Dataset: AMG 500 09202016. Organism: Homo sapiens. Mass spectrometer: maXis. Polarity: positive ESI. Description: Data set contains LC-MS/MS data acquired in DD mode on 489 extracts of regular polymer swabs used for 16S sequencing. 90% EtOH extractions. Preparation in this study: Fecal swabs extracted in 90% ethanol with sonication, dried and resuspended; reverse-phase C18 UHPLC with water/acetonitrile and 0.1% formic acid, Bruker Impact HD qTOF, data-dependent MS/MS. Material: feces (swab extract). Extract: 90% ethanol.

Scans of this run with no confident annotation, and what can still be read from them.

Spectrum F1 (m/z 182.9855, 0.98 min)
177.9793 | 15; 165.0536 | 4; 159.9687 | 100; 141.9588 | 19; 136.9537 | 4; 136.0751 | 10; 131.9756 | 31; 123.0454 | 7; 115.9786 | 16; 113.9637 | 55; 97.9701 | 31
Reads as inorganic or metal-containing ion.

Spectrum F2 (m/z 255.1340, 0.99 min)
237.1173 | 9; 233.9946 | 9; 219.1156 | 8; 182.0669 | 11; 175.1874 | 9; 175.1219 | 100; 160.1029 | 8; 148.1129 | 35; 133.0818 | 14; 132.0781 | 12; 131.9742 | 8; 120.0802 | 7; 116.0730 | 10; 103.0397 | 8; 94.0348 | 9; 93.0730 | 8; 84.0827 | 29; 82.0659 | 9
Composition C12H19N2O4+; not identified further.

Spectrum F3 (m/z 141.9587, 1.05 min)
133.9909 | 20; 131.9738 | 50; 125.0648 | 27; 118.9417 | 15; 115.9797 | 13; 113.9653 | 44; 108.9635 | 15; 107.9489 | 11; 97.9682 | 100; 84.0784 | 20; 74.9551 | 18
Reads as inorganic or metal-containing ion.

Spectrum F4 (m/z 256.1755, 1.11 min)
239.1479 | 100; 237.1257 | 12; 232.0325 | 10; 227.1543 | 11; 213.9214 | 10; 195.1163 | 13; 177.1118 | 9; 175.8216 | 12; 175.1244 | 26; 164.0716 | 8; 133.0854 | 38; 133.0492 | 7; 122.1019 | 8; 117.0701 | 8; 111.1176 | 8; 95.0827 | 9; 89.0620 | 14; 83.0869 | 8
By mass alone: 111.1176 C8H15+. No formula scored well. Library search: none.

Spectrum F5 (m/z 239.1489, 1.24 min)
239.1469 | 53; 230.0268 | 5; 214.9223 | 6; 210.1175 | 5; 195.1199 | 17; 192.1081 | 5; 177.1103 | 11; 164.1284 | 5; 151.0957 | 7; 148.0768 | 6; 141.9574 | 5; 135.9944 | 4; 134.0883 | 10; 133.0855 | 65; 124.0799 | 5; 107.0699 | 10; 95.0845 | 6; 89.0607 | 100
By mass alone: 107.0699 C4H11O3+, 89.0607 C4H9O2+. Tentative formulas, best first: C10H23O6+ (score 0.35, explains 34%). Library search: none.

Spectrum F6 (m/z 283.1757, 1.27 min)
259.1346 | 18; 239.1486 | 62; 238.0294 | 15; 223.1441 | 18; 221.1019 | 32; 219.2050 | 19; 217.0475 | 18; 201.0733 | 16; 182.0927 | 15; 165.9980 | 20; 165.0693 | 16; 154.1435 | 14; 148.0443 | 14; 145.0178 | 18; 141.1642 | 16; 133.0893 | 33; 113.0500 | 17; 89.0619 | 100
Tentative composition C12H27O7+. Much of the strong signal is not assigned to this ion.

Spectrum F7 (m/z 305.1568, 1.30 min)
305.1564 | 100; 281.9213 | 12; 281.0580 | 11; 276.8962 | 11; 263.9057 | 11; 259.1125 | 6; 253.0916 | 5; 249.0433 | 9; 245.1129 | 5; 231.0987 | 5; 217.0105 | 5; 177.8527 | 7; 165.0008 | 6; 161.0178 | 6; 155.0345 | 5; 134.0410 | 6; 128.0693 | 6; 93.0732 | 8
Tentative composition C12H26NaO7+. Another ion of the same compound would help confirm this.

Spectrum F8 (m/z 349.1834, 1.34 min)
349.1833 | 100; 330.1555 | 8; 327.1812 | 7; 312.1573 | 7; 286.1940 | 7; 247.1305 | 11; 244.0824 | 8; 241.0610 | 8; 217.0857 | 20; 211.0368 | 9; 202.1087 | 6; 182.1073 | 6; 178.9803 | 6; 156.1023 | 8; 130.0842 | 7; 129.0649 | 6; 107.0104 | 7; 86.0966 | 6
By mass alone: 156.1023 C8H14NO2+, 86.0966 C5H12N+. No formula scored well. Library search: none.

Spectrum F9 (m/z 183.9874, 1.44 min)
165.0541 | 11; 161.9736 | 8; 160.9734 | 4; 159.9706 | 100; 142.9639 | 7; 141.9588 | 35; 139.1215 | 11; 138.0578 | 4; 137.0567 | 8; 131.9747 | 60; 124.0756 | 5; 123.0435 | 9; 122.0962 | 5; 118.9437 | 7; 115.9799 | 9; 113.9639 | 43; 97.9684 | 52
Reads as inorganic or metal-containing ion.

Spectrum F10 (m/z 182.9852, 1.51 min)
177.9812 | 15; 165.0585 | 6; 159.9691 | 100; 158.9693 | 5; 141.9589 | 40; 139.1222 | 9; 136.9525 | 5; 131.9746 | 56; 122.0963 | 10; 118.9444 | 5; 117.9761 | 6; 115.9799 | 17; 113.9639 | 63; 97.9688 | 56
Reads as inorganic or metal-containing ion.

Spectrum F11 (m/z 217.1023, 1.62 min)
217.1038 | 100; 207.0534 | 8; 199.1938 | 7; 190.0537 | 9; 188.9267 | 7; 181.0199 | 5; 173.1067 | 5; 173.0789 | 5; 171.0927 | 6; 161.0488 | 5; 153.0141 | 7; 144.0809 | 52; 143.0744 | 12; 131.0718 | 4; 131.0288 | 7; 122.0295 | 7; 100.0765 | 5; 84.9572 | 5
By mass alone: 100.0765 C5H10NO+. No formula scored well. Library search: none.

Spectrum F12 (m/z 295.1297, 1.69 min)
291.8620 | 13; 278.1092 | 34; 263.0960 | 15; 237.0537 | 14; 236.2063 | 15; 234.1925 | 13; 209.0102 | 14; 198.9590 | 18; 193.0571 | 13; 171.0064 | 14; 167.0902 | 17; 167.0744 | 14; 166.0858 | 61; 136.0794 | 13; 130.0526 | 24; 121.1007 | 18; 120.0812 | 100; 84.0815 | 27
[M+H]+ of C14H18N2O5; best candidate, uncertain: Glutamylphenylalanine, NC(CCC(=O)NC(Cc1ccccc1)C(=O)O)C(=O)O.

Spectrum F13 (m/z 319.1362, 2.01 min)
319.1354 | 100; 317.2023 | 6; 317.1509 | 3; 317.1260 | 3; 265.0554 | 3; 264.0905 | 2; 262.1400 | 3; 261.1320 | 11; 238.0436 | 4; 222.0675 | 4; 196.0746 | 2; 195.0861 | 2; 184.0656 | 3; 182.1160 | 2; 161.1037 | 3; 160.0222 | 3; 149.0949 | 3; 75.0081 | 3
Tentative composition C12H24NaO8+.

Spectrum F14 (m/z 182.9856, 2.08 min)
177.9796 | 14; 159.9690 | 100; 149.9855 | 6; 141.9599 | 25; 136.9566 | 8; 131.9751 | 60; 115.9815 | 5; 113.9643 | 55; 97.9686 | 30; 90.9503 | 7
Reads as inorganic or metal-containing ion.

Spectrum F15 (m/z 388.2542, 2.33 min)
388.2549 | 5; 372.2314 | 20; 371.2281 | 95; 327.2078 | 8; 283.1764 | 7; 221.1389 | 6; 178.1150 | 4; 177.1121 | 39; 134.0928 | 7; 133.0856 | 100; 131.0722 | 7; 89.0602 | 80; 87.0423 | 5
Likely Octaethylene glycol, OCCOCCOCCOCCOCCOCCOCCOCCO (C16H34O9, [M+NH4]+). Class: Organooxygen compounds.
Annotated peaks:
- m/z 89.0602 C4H9O2+
- m/z 133.0856 C6H13O3+
- m/z 177.1121 C8H17O4+
- m/z 283.1764 C12H27O7+
- m/z 371.2281 C16H35O9+ loss of NH3
- m/z 388.2549 precursor
Ranked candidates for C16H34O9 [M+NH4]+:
- Octaethylene glycol, OCCOCCOCCOCCOCCOCCOCCOCCO 0.89
- other 0.11

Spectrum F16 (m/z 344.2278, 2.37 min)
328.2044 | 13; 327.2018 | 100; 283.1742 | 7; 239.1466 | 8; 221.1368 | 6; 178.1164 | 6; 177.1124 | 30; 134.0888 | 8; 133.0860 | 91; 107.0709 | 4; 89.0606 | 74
[M+NH4]+ of C14H30O8; best candidate, uncertain: heptaethylene glycol, OCCOCCOCCOCCOCCOCCOCCO.
Annotated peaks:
- m/z 89.0606 C4H9O2+
- m/z 107.0709 C4H11O3+
- m/z 133.0860 C6H13O3+
- m/z 177.1124 C8H17O4+
- m/z 327.2018 C14H31O8+ loss of NH3
Ranked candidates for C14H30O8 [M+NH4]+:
- heptaethylene glycol, OCCOCCOCCOCCOCCOCCOCCO 0.56
- other 0.44

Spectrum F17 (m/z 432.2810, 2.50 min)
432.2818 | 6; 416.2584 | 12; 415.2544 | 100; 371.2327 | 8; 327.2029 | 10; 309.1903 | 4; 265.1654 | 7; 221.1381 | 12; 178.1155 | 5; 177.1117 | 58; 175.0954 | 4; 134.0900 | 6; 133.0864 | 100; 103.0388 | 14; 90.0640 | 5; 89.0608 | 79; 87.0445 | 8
Likely Nonaethylene glycol, OCCOCCOCCOCCOCCOCCOCCOCCOCCO (C18H38O10, [M+NH4]+). Class: Organooxygen compounds.
Annotated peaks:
- m/z 87.0445 C4H7O2+
- m/z 89.0608 C4H9O2+
- m/z 103.0388 C4H7O3+
- m/z 133.0864 C6H13O3+
- m/z 177.1117 C8H17O4+
- m/z 221.1381 C10H21O5+
- m/z 327.2029 C14H31O8+
- m/z 415.2544 C18H39O10+ loss of NH3
- m/z 432.2818 precursor
Ranked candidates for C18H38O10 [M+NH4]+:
- Nonaethylene glycol, OCCOCCOCCOCCOCCOCCOCCOCCOCCO 0.85
- other 0.15

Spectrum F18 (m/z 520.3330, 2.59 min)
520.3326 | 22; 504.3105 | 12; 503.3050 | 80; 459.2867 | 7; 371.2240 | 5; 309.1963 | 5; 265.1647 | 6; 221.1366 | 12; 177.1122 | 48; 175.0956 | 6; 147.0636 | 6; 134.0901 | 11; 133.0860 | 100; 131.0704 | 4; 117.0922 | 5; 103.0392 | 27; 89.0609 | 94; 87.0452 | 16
Likely undecaethylene glycol, OCCOCCOCCOCCOCCOCCOCCOCCOCCOCCOCCO (C22H46O12, [M+NH4]+). This scan alone may not settle the call.
Annotated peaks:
- m/z 87.0452 C4H7O2+
- m/z 89.0609 C4H9O2+
- m/z 103.0392 C4H7O3+
- m/z 117.0922 C6H13O2+
- m/z 131.0704 C6H11O3+
- m/z 133.0860 C6H13O3+
- m/z 177.1122 C8H17O4+
- m/z 265.1647 C12H25O6+
- m/z 520.3326 precursor
Ranked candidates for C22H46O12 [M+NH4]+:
- undecaethylene glycol, OCCOCCOCCOCCOCCOCCOCCOCCOCCOCCOCCO 0.78
- other 0.22

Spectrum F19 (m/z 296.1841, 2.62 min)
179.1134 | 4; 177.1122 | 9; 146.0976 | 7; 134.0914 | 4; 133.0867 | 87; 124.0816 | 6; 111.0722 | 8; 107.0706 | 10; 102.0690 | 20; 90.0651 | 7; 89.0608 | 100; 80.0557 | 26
By mass alone: 133.0867 C6H13O3+, 107.0706 C4H11O3+. No formula scored well. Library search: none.

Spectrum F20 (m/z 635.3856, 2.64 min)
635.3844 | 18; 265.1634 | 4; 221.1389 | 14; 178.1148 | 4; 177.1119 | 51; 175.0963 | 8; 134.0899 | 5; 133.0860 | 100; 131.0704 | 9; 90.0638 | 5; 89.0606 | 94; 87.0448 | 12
Likely HO-PEG14-OH, OCCOCCOCCOCCOCCOCCOCCOCCOCCOCCOCCOCCOCCOCCO (C28H58O15, [M+H]+).
Annotated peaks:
- m/z 87.0448 C4H7O2+
- m/z 89.0606 C4H9O2+
- m/z 131.0704 C6H11O3+
- m/z 133.0860 C6H13O3+
- m/z 175.0963 C8H15O4+
- m/z 177.1119 C8H17O4+
- m/z 221.1389 C10H21O5+
- m/z 635.3844 precursor
Ranked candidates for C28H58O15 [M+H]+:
- HO-PEG14-OH, OCCOCCOCCOCCOCCOCCOCCOCCOCCOCCOCCOCCOCCOCCO 0.81
- other 0.19

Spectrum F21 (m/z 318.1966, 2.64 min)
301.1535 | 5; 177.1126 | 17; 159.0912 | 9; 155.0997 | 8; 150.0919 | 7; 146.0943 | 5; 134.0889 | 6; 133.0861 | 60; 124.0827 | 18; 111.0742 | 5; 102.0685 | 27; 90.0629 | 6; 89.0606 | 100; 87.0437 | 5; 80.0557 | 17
By mass alone: 89.0606 C4H9O2+. No formula scored well. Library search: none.

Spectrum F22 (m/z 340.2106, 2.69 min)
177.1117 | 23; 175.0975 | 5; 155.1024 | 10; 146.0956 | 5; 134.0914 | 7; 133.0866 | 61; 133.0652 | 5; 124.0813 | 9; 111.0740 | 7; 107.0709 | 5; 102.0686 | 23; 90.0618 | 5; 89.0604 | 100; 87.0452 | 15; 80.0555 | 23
Tentative composition C18H30NO5+. This scan alone may not settle the call.
Annotated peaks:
- m/z 87.0452 C4H7O2+
- m/z 107.0709 C4H11O3+
- m/z 133.0652 C9H9O+
- m/z 175.0975 C8H15O4+

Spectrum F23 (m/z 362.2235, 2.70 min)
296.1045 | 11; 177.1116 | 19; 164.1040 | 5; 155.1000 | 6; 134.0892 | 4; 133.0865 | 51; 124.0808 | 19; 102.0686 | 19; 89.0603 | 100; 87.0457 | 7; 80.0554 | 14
By mass alone: 133.0865 C6H13O3+, 89.0603 C4H9O2+. No formula scored well. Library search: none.

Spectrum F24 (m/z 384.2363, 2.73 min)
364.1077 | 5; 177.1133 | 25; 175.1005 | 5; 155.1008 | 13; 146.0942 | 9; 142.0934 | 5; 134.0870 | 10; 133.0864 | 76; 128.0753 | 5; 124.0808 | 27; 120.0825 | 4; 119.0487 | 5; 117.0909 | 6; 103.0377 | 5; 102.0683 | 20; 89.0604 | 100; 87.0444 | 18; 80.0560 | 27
Tentative composition C20H34NO6+. This scan alone may not settle the call.
Annotated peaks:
- m/z 87.0444 C4H7O2+
- m/z 89.0604 C4H9O2+
- m/z 117.0909 C6H13O2+
- m/z 119.0487 C8H7O+
- m/z 133.0864 C6H13O3+
- m/z 177.1133 C8H17O4+

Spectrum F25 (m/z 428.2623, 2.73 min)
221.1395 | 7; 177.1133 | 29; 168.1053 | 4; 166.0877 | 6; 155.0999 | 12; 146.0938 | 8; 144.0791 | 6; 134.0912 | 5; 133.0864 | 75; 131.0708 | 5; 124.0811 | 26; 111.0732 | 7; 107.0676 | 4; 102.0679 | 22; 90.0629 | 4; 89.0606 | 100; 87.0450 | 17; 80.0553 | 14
By mass alone: 133.0864 C6H13O3+, 131.0708 C6H11O3+, 89.0606 C4H9O2+, 87.0450 C4H7O2+. Tentative formulas, best first: C20H39NNaO7+ (score 0.14, explains 59%). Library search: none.
